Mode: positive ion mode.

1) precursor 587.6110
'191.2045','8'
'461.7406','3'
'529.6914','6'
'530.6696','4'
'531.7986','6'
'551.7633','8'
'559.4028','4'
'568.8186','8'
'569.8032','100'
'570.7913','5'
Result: Reads as inorganic or metal-containing ion. Observed at 66.9 min.

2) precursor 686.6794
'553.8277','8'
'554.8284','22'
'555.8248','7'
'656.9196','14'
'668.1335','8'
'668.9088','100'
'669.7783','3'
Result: Ion formula C46H88NO2+; adduct and structure open. A better scan would help confirm this. Some main peaks are unassigned, so the spectrum may be mixed. Observed at 67.3 min.

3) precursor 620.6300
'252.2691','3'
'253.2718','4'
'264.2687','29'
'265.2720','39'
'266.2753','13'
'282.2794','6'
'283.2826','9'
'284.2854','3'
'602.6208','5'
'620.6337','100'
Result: Reads as inorganic or metal-containing ion. A better scan would help confirm this. Observed at 65.3 min.

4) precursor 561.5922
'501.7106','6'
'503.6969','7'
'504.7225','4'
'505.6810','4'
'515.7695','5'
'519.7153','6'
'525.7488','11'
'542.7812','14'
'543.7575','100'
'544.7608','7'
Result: Reads as inorganic or metal-containing ion. Observed at 64.9 min.

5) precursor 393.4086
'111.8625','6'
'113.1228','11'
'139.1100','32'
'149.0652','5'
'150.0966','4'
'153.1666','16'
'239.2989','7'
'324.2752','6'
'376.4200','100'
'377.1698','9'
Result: Ion formula C27H53O+; adduct and structure open. A better scan would help confirm this. Some main peaks are unassigned, so the spectrum may be mixed. Observed at 65.4 min.

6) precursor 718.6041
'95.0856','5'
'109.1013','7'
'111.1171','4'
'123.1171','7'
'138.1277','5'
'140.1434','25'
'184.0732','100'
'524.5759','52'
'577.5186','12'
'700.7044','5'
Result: Small ions: 140.1434 C9H18N+, 138.1277 C9H16N+, 123.1171 C9H15+, 109.1013 C8H13+. No confident formula. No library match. Observed at 65.8 min.

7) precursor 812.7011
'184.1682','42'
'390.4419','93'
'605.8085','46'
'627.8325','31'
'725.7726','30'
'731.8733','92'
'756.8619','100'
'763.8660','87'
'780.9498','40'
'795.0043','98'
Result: Ion formula probably C48H94NO8+. A better scan would help confirm this. Some main peaks are unassigned, so the spectrum may be mixed. Observed at 65.2 min.

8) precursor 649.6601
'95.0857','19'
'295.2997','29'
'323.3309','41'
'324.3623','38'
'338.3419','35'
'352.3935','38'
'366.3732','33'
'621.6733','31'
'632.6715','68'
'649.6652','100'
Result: Ion formula probably C42H85N2O2+. Observed at 67.3 min.
Assigned peaks: 649.6652 precursor; 366.3732 C24H48NO+; 352.3935 C24H50N+; 338.3419 C22H44NO+; 324.3623 C22H46N+; 323.3309 C22H43O+; 295.2997 C20H39O+; 95.0857 C7H11+

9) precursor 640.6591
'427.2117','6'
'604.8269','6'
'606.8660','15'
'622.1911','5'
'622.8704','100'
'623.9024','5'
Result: Ion formula probably C41H86NO3+. A better scan would help confirm this. Some main peaks are unassigned, so the spectrum may be mixed. Observed at 65.3 min.

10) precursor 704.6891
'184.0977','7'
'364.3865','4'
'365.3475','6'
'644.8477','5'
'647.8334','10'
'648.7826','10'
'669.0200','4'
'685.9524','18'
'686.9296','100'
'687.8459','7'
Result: Ion formula probably C46H90NO3+. Another ion of the same compound would help confirm this. Observed at 67.5 min.

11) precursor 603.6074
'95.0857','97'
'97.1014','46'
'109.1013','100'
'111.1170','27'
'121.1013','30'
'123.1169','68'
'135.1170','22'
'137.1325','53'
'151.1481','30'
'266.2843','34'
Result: Tentative formulas, best first: C41H79O2+ 0.57. If C41H79O2+: peaks explained: 151.1481 C11H19+, 137.1325 C10H17+, 135.1170 C10H15+, 123.1169 C9H15+, 121.1013 C9H13+, 111.1170 C8H15+, 109.1013 C8H13+, 97.1014 C7H13+, 95.0857 C7H11+. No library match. Observed at 65.8 min.

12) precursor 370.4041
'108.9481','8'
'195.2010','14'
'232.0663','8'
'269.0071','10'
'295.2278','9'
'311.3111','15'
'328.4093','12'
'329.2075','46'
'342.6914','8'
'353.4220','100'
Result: Ion formula C24H52NO+; adduct and structure open. A better scan would help confirm this. Some main peaks are unassigned, so the spectrum may be mixed. Observed at 66.5 min.

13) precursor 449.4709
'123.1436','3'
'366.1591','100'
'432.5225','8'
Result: Ion formula probably C31H61O+. A better scan would help confirm this. Some main peaks are unassigned, so the spectrum may be mixed. Observed at 67.2 min.

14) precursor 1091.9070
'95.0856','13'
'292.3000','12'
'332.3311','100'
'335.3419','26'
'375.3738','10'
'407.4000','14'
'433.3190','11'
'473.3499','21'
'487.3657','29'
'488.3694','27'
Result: Small ions: 95.0856 C7H11+. No confident formula. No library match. Observed at 66.9 min.

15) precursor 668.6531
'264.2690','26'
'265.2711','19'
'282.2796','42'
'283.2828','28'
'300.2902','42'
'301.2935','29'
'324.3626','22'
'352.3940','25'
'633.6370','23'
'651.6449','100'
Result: Ion formula C42H86NO4+; adduct and structure open. Observed at 65.1 min.

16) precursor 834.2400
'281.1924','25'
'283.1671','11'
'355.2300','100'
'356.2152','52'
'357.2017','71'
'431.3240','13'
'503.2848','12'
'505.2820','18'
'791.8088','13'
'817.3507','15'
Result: Reads as siloxane background ion. A better scan would help confirm this. Observed at 65.4 min.

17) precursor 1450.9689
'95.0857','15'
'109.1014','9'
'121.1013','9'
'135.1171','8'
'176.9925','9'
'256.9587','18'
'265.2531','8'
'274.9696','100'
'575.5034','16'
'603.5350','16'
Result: Small ions: 135.1171 C10H15+, 121.1013 C9H13+, 109.1014 C8H13+, 95.0857 C7H11+. No confident formula. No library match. Observed at 66.8 min.

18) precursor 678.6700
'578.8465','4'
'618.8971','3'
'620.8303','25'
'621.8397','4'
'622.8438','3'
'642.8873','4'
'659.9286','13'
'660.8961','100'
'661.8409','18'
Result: Reads as inorganic or metal-containing ion. Observed at 66.0 min.

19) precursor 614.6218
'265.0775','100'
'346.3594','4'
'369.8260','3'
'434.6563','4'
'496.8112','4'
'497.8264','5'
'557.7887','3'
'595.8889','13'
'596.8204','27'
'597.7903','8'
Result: Reads as inorganic or metal-containing ion. Observed at 66.0 min.

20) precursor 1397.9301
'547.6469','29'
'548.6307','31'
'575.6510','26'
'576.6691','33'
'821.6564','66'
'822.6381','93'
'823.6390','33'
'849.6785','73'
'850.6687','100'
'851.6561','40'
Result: Ion formula probably C75H138NaO17P2+. What was isolated is the M+2 isotope of that ion. Observed at 65.0 min.

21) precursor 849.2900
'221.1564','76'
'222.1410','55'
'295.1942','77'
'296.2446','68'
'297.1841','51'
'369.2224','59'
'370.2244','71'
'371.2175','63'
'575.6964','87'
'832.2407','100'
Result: Reads as siloxane background ion. A better scan would help confirm this. Observed at 66.7 min.

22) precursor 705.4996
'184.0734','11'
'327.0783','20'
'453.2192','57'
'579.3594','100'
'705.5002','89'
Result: Tentative formulas, best first: C45H70O4P+ 0.08. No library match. Observed at 65.3 min.

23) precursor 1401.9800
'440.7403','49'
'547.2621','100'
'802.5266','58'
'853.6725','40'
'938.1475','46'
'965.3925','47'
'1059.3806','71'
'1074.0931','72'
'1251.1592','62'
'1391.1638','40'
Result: Ion formula probably C77H143O17P2+. Another ion of the same compound would help confirm this. Some main peaks are unassigned, so the spectrum may be mixed. Observed at 66.3 min.

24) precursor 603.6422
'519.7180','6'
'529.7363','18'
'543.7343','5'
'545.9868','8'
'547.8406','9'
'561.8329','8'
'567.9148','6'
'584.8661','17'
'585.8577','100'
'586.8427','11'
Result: Reads as inorganic or metal-containing ion. Observed at 67.3 min.

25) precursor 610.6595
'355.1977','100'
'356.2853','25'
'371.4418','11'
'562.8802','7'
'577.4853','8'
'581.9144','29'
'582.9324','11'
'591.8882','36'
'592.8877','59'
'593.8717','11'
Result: Reads as inorganic or metal-containing ion. Observed at 67.4 min.

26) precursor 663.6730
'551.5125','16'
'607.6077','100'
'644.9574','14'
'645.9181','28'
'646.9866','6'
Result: Reads as inorganic or metal-containing ion. Observed at 66.6 min.

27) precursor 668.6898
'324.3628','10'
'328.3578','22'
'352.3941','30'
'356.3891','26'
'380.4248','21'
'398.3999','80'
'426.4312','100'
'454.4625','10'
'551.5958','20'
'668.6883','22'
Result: Tentative formulas, best first: C43H90NO3+ 0.56. If C43H90NO3+: peaks explained: 454.4625 C29H60NO2+, 426.4312 C27H56NO2+, 398.3999 C25H52NO2+, 380.4248 C26H54N+, 356.3891 C23H50NO+, 352.3941 C24H50N+, 328.3578 C21H46NO+, 324.3628 C22H46N+. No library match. Observed at 66.9 min.

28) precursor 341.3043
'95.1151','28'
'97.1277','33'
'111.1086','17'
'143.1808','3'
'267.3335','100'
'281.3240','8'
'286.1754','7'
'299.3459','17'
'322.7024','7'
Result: Ion formula C21H41O3+; adduct and structure open. A better scan would help confirm this. Some main peaks are unassigned, so the spectrum may be mixed. Observed at 65.7 min.

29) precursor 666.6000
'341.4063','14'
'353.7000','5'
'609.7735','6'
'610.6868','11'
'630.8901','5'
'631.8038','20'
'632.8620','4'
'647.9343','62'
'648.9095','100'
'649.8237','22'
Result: Reads as inorganic or metal-containing ion. Observed at 64.8 min.

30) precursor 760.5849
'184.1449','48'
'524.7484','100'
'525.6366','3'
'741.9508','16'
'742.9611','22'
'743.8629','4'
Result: Ion formula probably C42H83NO8P+. A better scan would help confirm this. Some main peaks are unassigned, so the spectrum may be mixed. Observed at 66.1 min.

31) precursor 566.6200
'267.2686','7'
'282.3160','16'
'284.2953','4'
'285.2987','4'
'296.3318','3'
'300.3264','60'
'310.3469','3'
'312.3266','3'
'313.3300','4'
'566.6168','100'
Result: Tentative formulas, best first: C38H80NO+ 0.46. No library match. Observed at 67.1 min.

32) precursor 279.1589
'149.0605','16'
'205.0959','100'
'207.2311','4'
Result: Ion formula probably C16H23O4+. A better scan would help confirm this. Some main peaks are unassigned, so the spectrum may be mixed. Observed at 64.5 min.

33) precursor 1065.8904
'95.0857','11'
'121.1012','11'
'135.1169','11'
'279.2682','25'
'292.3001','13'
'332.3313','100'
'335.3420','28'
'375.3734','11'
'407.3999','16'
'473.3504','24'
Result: Small ions: 135.1169 C10H15+, 121.1012 C9H13+, 95.0857 C7H11+. No confident formula. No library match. Observed at 66.8 min.

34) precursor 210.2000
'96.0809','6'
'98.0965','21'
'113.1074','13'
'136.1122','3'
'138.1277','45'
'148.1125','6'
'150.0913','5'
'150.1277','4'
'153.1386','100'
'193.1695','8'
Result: No confident formula. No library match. Observed at 66.3 min.

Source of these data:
Source: Homo sapiens
Mass spectrometer: LTQ Orbitrap Velos
Study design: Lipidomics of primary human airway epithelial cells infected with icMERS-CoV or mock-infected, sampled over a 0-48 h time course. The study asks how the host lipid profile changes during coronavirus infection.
Treatment: icMERS-CoV infection
Time: 12 h
Material: primary human airway epithelial cells
Method: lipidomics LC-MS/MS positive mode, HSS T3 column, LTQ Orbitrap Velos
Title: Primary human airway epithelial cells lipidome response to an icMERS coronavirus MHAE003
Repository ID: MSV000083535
